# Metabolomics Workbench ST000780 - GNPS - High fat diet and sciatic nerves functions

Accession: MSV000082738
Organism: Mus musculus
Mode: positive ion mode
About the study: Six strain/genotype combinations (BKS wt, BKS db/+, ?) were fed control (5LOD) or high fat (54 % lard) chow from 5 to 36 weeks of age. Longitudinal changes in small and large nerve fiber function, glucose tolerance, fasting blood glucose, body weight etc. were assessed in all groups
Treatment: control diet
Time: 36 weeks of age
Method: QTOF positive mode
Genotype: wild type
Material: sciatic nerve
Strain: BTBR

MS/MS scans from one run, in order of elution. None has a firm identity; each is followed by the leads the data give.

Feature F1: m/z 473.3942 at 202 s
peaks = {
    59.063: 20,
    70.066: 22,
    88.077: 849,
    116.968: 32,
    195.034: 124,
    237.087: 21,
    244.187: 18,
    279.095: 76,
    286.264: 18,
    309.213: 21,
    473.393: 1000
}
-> By mass alone: 88.077 C4H10NO+. Tentative formulas, best first: C26H53N2O5+ 0.15.

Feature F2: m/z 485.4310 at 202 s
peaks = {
    83.087: (52, "C6H11+"),
    100.113: (806, "C6H14N+"),
    324.229: 17,
    485.430: (1000, "C28H57N2O4+ (precursor)")
}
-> Best ion formula, uncertain: C28H57N2O4+.

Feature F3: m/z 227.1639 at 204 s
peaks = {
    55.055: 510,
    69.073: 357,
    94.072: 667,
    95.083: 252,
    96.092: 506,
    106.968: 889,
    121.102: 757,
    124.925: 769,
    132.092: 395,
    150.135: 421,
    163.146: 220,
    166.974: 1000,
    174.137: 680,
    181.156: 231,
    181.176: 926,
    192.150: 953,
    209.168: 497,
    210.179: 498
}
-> Best ion formula, uncertain: C13H23O3+.

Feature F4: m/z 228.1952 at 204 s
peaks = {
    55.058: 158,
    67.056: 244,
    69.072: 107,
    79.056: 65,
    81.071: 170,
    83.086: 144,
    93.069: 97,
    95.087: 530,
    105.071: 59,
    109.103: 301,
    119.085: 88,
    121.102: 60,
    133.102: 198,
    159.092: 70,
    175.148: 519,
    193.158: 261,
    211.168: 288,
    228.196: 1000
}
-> Composition C13H26NO2+; not identified further.

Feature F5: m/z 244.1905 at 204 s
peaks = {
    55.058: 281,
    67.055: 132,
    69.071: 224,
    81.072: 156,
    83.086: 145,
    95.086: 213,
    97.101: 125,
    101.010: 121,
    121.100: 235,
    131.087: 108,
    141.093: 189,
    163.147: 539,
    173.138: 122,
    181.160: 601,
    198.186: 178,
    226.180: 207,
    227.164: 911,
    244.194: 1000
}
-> Precursor loses NH3 to 227.164, H2O to 226.180, CH2O2 to 198.186. By mass alone: 97.101 C7H13+, 95.086 C7H11+, 83.086 C6H11+, 69.071 C5H9+, 67.055 C5H7+.

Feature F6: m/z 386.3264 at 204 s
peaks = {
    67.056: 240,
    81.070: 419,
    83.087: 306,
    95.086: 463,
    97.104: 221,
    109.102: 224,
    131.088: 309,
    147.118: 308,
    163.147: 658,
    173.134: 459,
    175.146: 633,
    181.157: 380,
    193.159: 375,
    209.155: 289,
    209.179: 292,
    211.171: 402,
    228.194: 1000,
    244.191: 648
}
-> By mass alone: 173.134 C13H17+, 147.118 C11H15+, 109.102 C8H13+, 95.086 C7H11+, 83.087 C6H11+, 81.070 C6H9+.

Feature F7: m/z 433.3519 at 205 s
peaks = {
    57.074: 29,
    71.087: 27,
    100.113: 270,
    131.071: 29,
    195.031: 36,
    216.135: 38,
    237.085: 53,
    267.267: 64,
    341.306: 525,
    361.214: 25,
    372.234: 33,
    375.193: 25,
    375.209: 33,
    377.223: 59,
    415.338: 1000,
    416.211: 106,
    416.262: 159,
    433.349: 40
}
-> Composition C24H49O6+; not identified further. A better scan would help confirm this.

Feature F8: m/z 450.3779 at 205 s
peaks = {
    131.070: 27,
    267.268: 65,
    341.305: (506, "C21H41O3+"),
    415.342: (1000, "C24H47O5+"),
    433.351: (199, "C24H49O6+"),
    450.379: (121, "C24H52NO6+ (precursor)")
}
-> Tentatively 3-(2,3-Dihydroxypropoxy)-2-hydroxypropyl stearate, CCCCCCCCCCCCCCCCCC(=O)OCC(O)COCC(O)CO or a related isomer (C24H48O6, [M+NH4]+). Class: Glycerolipids.
Chance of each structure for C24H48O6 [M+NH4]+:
0.65 3-(2,3-Dihydroxypropoxy)-2-hydroxypropyl stearate, CCCCCCCCCCCCCCCCCC(=O)OCC(O)COCC(O)CO
0.09 CC(C)CCCCCCCCCCCCCCC(=O)OCC(O)COCC(O)CO
0.04 CCCCCCCCCCCCCCCCCC(=O)OC(CO)COCC(O)CO
0.04 [2-(2,3-dihydroxypropoxy)-3-hydroxypropyl] octadecanoate, CCCCCCCCCCCCCCCCCC(=O)OCC(CO)OCC(O)CO
0.18 none of these
